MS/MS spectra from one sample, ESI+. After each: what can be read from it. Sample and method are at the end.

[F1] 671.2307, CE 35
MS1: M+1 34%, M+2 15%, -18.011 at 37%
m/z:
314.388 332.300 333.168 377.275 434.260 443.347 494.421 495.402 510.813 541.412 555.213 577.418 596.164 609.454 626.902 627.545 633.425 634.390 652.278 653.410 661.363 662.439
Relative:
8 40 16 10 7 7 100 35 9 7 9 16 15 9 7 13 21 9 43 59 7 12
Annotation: Ion formula probably C32H40NaO14+. Some main peaks are unassigned, so the spectrum may be mixed. RT = 43.5 min

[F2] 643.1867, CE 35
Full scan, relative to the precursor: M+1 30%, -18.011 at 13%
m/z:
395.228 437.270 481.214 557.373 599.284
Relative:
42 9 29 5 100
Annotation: Ion formula probably C26H36NaO17+. Another ion of the same compound would help confirm this. Some main peaks are unassigned, so the spectrum may be mixed. RT = 43.6 min

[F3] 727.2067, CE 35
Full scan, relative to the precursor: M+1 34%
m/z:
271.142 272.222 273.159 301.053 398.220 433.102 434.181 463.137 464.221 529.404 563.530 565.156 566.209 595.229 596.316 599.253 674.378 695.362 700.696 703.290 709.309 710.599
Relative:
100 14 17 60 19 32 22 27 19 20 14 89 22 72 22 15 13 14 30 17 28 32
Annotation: Neutral losses: C6H10O5 to 565.156. Formula candidates: C24H43N2O21S+ (69% of fragment height). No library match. RT = 44.1 min

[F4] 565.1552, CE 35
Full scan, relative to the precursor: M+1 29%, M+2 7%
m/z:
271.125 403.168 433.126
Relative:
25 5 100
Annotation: Ion formula probably C26H29O14+. This scan alone may not settle the call. RT = 45.0 min.
Assigned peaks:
- 433.126 = C25H21O7+

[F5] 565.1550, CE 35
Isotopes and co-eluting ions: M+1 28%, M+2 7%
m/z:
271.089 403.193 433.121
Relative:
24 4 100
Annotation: Ion formula probably C26H29O14+. This scan alone may not settle the call. Some main peaks are unassigned, so the spectrum may be mixed. RT = 45.0 min

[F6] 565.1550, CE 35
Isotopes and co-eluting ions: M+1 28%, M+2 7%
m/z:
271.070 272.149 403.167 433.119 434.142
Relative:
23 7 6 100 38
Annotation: Ion formula probably C26H29O14+. This scan alone may not settle the call. Some main peaks are unassigned, so the spectrum may be mixed. RT = 45.0 min

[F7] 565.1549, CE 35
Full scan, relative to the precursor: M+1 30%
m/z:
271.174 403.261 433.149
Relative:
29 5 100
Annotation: Composition C26H29O14+; not identified further. This scan alone may not settle the call. RT = 45.1 min.
Assigned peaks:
- 433.149 = C22H25O9+

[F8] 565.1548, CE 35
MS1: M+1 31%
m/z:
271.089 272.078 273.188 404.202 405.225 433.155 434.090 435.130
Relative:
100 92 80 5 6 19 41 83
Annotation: Ion formula probably C26H29O14+. This scan alone may not settle the call. Some main peaks are unassigned, so the spectrum may be mixed. RT = 45.2 min

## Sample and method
Listed for the study as a whole: Petroselinum crispum, blank sample
Instrument: LTQ-FT (Thermo Fisher Scientific)
Sample: treatment: cultivation shelf grown, 34S labeled; cultivar: Paramount; organism: Petroselinum crispum; tissue: root
Study: LC-MS analysis of parsley
Repository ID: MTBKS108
